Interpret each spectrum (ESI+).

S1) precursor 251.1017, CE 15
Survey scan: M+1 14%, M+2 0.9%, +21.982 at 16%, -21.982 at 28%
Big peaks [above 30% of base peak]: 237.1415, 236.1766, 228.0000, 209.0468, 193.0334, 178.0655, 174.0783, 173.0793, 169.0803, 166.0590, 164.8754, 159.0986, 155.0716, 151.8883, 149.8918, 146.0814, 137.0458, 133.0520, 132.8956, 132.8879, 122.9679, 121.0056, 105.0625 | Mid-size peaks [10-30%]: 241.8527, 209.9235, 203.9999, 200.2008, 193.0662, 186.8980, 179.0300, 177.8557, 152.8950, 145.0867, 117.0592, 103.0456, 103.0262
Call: Small ions: 146.0814 C6H12NO3+. No formula scored well. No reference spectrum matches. Eluted at 363 s.

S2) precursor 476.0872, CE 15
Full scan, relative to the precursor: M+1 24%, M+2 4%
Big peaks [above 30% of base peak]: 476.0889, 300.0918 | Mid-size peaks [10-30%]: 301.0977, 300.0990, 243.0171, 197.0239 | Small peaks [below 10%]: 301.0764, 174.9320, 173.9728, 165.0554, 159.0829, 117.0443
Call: No formula scored well. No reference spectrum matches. Eluted at 349 s.

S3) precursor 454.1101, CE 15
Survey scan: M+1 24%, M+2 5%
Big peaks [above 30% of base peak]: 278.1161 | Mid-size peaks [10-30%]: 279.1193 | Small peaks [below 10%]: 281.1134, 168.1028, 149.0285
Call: Candidate ion formulas, none certain: C19H24N3O6S2+ 0.15. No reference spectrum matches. Eluted at 347 s.

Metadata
Acquired on: Waters SYNAPT G2-S
